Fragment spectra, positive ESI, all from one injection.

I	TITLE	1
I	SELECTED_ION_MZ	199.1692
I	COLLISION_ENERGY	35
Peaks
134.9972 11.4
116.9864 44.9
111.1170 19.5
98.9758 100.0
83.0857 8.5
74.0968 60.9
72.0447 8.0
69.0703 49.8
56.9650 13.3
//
Best ion formula, uncertain: C12H23O2+. Some main peaks are unassigned, so the spectrum may be mixed. RT 17.2 min.

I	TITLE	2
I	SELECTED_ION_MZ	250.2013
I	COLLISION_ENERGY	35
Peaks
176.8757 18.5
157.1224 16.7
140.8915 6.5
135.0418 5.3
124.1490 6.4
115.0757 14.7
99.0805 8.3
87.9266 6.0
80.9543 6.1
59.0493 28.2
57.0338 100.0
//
Best ion formula, uncertain: C12H28NO4+. RT 17.2 min.
Peak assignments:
- 57.0338: C3H5O+
- 59.0493: C3H7O+
- 99.0805: C6H11O+
- 115.0757: C6H11O2+
- 157.1224: C9H17O2+ loss of C3H11NO2
Chance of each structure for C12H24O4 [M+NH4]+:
- C=CCOCC(C)OCC(C)OCC(C)O (0.31)
- 2-[2-(2-prop-2-enoxypropoxy)propoxy]propan-1-ol, C=CCOC(C)COC(C)COC(C)CO (0.05)
- none of these (0.64)

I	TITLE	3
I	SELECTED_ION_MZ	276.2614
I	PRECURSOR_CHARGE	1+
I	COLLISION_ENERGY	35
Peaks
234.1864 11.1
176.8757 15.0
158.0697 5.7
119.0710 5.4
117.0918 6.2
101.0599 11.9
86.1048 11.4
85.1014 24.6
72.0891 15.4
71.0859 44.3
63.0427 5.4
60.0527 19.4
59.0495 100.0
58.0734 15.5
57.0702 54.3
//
C16H35O3+; most likely C16H34O3 as [M+H]+. No structure assigned. The selected precursor is its M+1 isotope peak. RT 17.2 min.

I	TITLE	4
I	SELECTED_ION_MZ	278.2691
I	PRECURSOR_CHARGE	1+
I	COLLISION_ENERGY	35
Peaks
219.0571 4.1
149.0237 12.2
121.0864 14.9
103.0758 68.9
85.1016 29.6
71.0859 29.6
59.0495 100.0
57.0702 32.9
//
Tentatively 1-[2-(2-methoxyethoxy)ethoxy]decane, CCCCCCCCCCOCCOCCOC or a related isomer (C15H32O3, [M+NH4]+). Class: Organooxygen compounds. RT 17.2 min.
Peak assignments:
- 57.0702: C4H9+
- 59.0495: C3H7O+
- 71.0859: C5H11+
- 85.1016: C6H13+
- 103.0758: C5H11O2+
- 121.0864: C5H13O3+
Chance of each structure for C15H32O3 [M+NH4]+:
- 1-[2-(2-methoxyethoxy)ethoxy]decane, CCCCCCCCCCOCCOCCOC (0.52)
- 2-(1-decoxypropan-2-yloxy)ethanol, CCCCCCCCCCOCC(C)OCCO (0.04)
- none of these (0.44)

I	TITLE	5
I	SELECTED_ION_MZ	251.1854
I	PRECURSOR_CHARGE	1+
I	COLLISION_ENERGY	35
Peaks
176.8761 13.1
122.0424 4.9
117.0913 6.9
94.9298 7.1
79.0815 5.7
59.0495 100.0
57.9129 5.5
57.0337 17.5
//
Tentatively Tetrapropylene glycol, CC(O)COC(C)COC(C)COC(C)CO (C12H26O5, [M+H]+). Class: Organooxygen compounds. RT 17.2 min.
Peak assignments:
- 57.0337: C3H5O+
- 59.0495: C3H7O+
- 117.0913: C6H13O2+
Chance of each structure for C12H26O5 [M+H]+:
- Tetrapropylene glycol, CC(O)COC(C)COC(C)COC(C)CO (0.53)
- CC(O)COC(C)COCC(C)OCC(C)O (0.06)
- 1-[2-[2-(2-hydroxypropoxy)propoxy]propoxy]propan-2-ol, CC(O)COCC(C)OCC(C)OCC(C)O (0.05)
- CC(O)COCC(C)OC(C)COCC(C)O (0.05)
- 3-[3-[3-(3-hydroxypropoxy)propoxy]propoxy]propan-1-ol, OCCCOCCCOCCCOCCCO (0.05)
- none of these (0.26)

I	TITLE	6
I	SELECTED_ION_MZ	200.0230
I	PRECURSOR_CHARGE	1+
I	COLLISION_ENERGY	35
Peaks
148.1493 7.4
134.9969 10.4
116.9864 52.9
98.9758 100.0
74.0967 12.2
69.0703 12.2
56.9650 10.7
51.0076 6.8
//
Likely inorganic or metal-containing ion. RT 17.2 min.

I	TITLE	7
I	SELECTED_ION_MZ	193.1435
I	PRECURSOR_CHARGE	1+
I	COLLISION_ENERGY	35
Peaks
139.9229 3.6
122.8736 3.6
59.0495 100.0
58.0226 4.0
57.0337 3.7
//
C9H21O4+; most likely C9H20O4 as [M+H]+. No structure assigned. RT 17.2 min.
Peak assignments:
- 59.0495: C3H7O+
Chance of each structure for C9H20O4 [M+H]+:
- 2-[2-(2-hydroxypropoxy)propoxy]propan-1-ol, CC(O)COC(C)COC(C)CO (0.30)
- 3-[3-(3-hydroxypropoxy)propoxy]propan-1-ol, OCCCOCCCOCCCO (0.10)
- CC(CO)OCCCOCCCO (in silico) (0.03)
- none of these (0.57)

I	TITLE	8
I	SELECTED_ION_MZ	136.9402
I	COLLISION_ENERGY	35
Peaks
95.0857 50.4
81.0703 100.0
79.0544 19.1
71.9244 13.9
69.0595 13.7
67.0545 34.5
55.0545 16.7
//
No confident match or formula. The spectrum may be mixed. RT 17.2 min.

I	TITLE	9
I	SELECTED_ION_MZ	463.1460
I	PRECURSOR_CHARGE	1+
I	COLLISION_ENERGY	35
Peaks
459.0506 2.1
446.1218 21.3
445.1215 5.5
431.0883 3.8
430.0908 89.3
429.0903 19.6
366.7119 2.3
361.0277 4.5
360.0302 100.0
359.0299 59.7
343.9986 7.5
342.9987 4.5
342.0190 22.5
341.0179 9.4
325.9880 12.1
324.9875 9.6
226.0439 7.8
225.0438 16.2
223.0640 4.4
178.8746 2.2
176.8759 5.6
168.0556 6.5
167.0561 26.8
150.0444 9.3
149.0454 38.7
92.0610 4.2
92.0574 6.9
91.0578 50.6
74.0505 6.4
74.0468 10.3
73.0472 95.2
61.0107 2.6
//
Likely siloxane background ion. RT 17.2 min.

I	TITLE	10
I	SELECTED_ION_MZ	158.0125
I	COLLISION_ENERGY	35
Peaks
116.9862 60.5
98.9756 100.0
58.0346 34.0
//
Probably not a sample metabolite as such: calcium adduct ion, CaC4H8NO3+. A better scan would help confirm this. RT 17.2 min.

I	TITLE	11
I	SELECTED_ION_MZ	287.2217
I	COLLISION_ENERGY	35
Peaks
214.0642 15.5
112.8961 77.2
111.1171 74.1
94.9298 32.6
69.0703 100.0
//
[M+H]+ of C16H30O4, probably 2,2,4-Trimethyl-1,3-pentadienol diisobutyrate, CC(C)C(=O)OCC(C)(C)C(OC(=O)C(C)C)C(C)C. RT 17.2 min.
Peak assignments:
- 69.0703: C5H9+
- 111.1171: C8H15+
Chance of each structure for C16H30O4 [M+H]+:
- 2,2,4-Trimethyl-1,3-pentadienol diisobutyrate, CC(C)C(=O)OCC(C)(C)C(OC(=O)C(C)C)C(C)C (0.88)
- none of these (0.12)

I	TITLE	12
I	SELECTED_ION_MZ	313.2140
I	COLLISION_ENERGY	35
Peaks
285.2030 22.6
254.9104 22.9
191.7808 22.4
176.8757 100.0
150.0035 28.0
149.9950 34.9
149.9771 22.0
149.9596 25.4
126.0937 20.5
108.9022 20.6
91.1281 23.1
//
The ion is C16H34KO3+. Another ion of the same compound would help confirm this. Some main peaks are unassigned, so the spectrum may be mixed. RT 17.2 min.

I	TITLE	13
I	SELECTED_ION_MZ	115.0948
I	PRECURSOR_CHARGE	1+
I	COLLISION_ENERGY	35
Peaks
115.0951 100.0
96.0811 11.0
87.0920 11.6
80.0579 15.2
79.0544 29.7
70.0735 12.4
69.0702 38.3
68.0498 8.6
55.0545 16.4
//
Tentatively Caprolactam, OC1=NCCCCC1 (C6H11NO, [M+H]+). The selected precursor is its M+1 isotope peak. The spectrum may be mixed. RT 17.2 min.

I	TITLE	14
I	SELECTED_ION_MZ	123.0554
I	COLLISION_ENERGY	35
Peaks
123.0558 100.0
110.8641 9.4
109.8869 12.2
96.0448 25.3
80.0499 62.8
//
Tentatively Isonicotinamide, NC(=O)c1ccncc1 or a related isomer (C6H6N2O, [M+H]+). RT 17.2 min.
Peak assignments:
- 80.0499: C5H6N+ loss of HNCO
- 96.0448: C5H6NO+ loss of HCN
- 123.0558: C6H7N2O+ (precursor)
Chance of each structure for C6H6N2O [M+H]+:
- Nicotinamide, NC(=O)c1cccnc1 (0.30)
- Isonicotinamide, NC(=O)c1ccncc1 (0.30)
- none of these (0.40)

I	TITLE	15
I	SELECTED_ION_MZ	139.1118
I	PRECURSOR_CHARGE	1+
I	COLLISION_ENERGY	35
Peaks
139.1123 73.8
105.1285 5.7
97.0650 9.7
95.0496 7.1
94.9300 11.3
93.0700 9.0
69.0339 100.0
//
Tentatively Isophorone, CC1=CC(=O)CC(C)(C)C1 (C9H14O, [M+H]+). RT 17.2 min.
Peak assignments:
- 69.0339: C4H5O+ loss of C5H10
- 93.0700: C7H9+ loss of C2H6O
- 95.0496: C6H7O+ loss of C3H8
- 97.0650: C6H9O+ loss of C3H6
- 139.1123: C9H15O+ (precursor)
Chance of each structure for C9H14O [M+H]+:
- Isophorone, CC1=CC(=O)CC(C)(C)C1 (0.52)
- 3,4,5-trimethylcyclohex-2-en-1-one, CC1=CC(=O)CC(C)C1C (0.07)
- 4-ethyl-3,4-dimethylcyclopent-2-en-1-one, CCC1(C)CC(=O)C=C1C (0.05)
- 5-ethyl-3-methylcyclohex-2-en-1-one, CCC1CC(=O)C=C(C)C1 (0.03)
- none of these (0.33)

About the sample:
Organism: Vibrio cholerae
Instrument: Thermo Fusion Orbitrap
Study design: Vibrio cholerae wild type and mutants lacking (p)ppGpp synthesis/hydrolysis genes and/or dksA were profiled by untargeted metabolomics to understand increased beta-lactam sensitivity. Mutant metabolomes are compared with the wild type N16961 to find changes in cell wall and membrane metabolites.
Method: hilic pos
Material: bacterial cells
Strain: N16961 background
Project: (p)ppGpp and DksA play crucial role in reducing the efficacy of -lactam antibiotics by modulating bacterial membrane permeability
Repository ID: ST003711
